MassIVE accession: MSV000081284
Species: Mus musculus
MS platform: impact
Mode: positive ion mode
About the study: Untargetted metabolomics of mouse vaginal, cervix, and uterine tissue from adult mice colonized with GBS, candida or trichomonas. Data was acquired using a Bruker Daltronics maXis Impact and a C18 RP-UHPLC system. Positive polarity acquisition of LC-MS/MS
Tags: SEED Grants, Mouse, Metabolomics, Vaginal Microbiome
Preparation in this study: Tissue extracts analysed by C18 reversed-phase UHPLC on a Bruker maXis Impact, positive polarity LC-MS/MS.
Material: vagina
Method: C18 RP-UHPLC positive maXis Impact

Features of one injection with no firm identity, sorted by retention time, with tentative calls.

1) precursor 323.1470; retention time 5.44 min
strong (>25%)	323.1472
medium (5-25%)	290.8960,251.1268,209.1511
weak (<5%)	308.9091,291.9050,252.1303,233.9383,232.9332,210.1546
The ion is C15H24NaO6+. This scan alone may not settle the call. Estimated probability 0.90.
Peak formulas, by exact mass: 209.1511: C11H22NaO2+ | 251.1268: C12H20NaO4+ (C3H4O2 lost) | 323.1472: C15H24NaO6+ (precursor)

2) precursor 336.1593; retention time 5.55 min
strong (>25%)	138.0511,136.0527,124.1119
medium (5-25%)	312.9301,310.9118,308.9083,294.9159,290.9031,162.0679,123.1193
By mass alone: 124.1119 C8H14N+. Formula candidates: C21H22NO3+, score 0.46. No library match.

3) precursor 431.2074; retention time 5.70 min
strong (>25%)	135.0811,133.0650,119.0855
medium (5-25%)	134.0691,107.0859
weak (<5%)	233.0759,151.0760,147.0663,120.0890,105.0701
Tentative composition C24H31O7+. Estimated probability 0.58.
Peak formulas, by exact mass: 107.0859: C8H11+ | 119.0855: C9H11+ | 133.0650: C9H9O+ | 135.0811: C9H11O+

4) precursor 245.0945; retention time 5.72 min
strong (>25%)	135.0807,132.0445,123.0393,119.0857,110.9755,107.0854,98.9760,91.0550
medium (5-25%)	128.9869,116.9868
By mass alone: 135.0807 C9H11O+, 119.0857 C9H11+, 107.0854 C8H11+, 91.0550 C7H7+. Formula: undetermined. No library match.

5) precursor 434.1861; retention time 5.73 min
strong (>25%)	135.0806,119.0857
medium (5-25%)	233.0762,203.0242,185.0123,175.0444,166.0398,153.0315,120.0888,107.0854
By mass alone: 119.0857 C9H11+, 107.0854 C8H11+. Formula: undetermined. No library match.

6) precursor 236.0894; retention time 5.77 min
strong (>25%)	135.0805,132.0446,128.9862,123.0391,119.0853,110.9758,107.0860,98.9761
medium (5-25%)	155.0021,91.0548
By mass alone: 107.0860 C8H11+, 91.0548 C7H7+. Formula: undetermined. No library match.

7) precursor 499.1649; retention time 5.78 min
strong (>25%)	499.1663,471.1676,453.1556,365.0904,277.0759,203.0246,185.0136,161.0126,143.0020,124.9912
Likely metal adduct ion. Estimated probability 0.78.

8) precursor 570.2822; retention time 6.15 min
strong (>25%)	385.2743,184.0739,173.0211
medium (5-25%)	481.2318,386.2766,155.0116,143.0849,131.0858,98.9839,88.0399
Probably LPS 22:6, C28H44NO9P, as [M+H]+. Estimated probability 0.81.
Peak formulas, by exact mass: 88.0399: C3H6NO2+ | 98.9839: H4O4P+ | 131.0858: C10H11+ | 143.0849: C11H11+ | 155.0116: C3H8O5P+ | 173.0211: C3H10O6P+ | 184.0739: C5H15NO4P+ | 385.2743: C25H37O3+

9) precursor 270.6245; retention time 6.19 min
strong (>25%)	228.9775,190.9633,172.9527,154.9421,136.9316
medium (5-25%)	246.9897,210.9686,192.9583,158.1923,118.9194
Likely inorganic or metal-containing ion. Estimated probability 0.80.

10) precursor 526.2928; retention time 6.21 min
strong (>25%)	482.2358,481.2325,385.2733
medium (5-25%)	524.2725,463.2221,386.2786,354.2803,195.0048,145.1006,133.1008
Tentative composition C27H45NO7P+.

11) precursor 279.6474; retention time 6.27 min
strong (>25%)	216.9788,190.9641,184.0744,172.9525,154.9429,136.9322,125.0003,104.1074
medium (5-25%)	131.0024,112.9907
Formula: undetermined. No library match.

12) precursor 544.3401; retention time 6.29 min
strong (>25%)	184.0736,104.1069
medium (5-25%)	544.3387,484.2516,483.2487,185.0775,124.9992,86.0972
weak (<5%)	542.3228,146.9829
Probably LPC 20:4, C28H50NO7P, as [M+H]+. Estimated probability 0.73.
Peak formulas, by exact mass: 86.0972: C5H12N+ | 104.1069: C5H14NO+ | 124.9992: C2H6O4P+ | 184.0736: C5H15NO4P+ | 544.3387: C28H51NO7P+ (precursor)

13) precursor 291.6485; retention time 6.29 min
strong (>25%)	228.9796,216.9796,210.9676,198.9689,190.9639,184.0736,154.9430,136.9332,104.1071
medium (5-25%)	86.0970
By mass alone: 86.0970 C5H12N+. Formula: undetermined. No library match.

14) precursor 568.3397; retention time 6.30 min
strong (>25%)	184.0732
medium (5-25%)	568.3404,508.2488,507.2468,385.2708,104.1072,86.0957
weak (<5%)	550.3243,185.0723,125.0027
Probably LPC 22:6, C30H50NO7P, as [M+H]+. Estimated probability 0.81.
Peak formulas, by exact mass: 86.0957: C5H12N+ | 104.1072: C5H14NO+ | 184.0732: C5H15NO4P+ | 385.2708: C18H42O6P+ | 568.3404: C30H51NO7P+ (precursor)

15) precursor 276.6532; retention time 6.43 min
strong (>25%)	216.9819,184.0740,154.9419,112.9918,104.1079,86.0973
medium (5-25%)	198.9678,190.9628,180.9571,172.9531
Likely inorganic or metal-containing ion. This scan alone may not settle the call. Estimated probability 0.58.

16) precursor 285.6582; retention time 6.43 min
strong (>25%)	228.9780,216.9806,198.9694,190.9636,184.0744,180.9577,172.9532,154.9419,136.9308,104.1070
Likely inorganic or metal-containing ion. This scan alone may not settle the call. Estimated probability 0.78.

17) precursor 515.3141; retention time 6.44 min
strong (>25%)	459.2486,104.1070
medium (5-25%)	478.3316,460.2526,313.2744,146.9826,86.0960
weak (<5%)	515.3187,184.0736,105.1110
By mass alone: 104.1070 C5H14NO+, 86.0960 C5H12N+. Formula: undetermined. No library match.

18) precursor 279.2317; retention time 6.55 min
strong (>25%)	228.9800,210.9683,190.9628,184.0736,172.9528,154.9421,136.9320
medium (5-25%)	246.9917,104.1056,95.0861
The ion is C18H31O2+. This scan alone may not settle the call. Much of the strong signal is not assigned to this ion.

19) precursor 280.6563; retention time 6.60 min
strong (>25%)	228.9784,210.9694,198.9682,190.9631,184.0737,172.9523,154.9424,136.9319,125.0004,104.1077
Likely inorganic or metal-containing ion. This scan alone may not settle the call. Estimated probability 0.78.

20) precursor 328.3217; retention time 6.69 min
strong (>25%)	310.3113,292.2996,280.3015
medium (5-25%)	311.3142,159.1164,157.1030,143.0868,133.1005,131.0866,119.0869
Likely formula C20H41NO2 ([M+H]+, ion C20H42NO2+). Estimated probability 0.73.
Candidates for C20H41NO2 [M+H]+, with the chance of each: N,N-Dimethylsphingosine, CCCCCCCCCCCCCC=CC(O)C(CO)N(C)C: 0.18 | none of these: 0.82
Peak formulas, by exact mass: 133.1005: C10H13+ | 280.3015: C19H38N+ (CH4O2 lost) | 292.2996: C20H38N+ (2 H2O lost) | 310.3113: C20H40NO+ (H2O lost)

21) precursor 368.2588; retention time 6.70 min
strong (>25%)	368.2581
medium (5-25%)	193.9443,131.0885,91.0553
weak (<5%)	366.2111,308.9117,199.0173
Tentative composition C24H34NO2+. This scan alone may not settle the call.

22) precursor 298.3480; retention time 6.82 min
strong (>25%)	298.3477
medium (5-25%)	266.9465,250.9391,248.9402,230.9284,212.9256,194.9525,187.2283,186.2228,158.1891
Tentative composition C20H44N+.

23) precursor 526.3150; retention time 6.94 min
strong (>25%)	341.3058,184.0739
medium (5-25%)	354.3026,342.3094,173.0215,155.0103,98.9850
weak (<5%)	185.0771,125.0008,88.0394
A weak lead: LPS 18:0, C24H48NO9P, [M+H]+. Estimated probability 0.57.
Peak formulas, by exact mass: 88.0394: C3H6NO2+ | 98.9850: H4O4P+ | 125.0008: C2H6O4P+ | 155.0103: C3H8O5P+ | 173.0215: C3H10O6P+ | 184.0739: C5H15NO4P+ | 341.3058: C21H41O3+ | 354.3026: C21H40NO3+

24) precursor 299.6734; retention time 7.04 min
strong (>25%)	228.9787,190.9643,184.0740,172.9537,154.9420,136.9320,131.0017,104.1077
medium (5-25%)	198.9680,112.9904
Formula: undetermined. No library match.

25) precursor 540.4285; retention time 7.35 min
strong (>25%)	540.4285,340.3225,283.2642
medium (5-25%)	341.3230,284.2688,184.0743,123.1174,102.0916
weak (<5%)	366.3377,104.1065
Likely formula C31H57NO6 ([M+H]+, ion C31H58NO6+). Likely class: Fatty Acyls. Estimated probability 0.81.
Candidates for C31H57NO6 [M+H]+, with the chance of each: CCCCCCCCCCCCCCCC(=O)OCCN1C(C)(C)CC(OC(=O)CCC(=O)O)CC1(C)C (in silico): 0.23 | none of these: 0.77
Peak formulas, by exact mass: 102.0916: C5H12NO+ | 123.1174: C9H15+ | 184.0743: C9H12O4+• | 283.2642: C18H35O2+ | 340.3225: C21H42NO2+ | 540.4285: C31H58NO6+ (precursor)

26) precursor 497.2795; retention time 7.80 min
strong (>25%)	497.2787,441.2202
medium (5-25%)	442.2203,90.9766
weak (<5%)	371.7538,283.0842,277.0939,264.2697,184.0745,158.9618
Tentative composition C24H41N4O5S+. This scan alone may not settle the call.

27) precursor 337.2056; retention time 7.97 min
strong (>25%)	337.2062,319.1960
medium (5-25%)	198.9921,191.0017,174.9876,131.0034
Tentative composition C19H30ClN2O+. This scan alone may not settle the call.

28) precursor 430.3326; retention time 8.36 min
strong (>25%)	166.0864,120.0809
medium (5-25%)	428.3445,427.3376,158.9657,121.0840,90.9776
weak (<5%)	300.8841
A weak lead: FA 18:1 amide of phenylalanine, C27H43NO3, [M+H]+. Estimated probability 0.58.
Peak formulas, by exact mass: 120.0809: C8H10N+ | 166.0864: C9H12NO2+

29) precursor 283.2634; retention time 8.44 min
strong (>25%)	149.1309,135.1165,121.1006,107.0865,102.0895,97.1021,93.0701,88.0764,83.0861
Likely formula C18H34O2 ([M+H]+, ion C18H35O2+). Estimated probability 0.74.
Peak formulas, by exact mass: 83.0861: C6H11+ | 93.0701: C7H9+ | 97.1021: C7H13+ | 107.0865: C8H11+ | 121.1006: C9H13+ | 135.1165: C10H15+

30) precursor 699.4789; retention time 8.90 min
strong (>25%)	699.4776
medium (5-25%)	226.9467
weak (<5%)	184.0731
Tentative composition C38H69NO8P+. The selected precursor is its M+1 isotope peak.
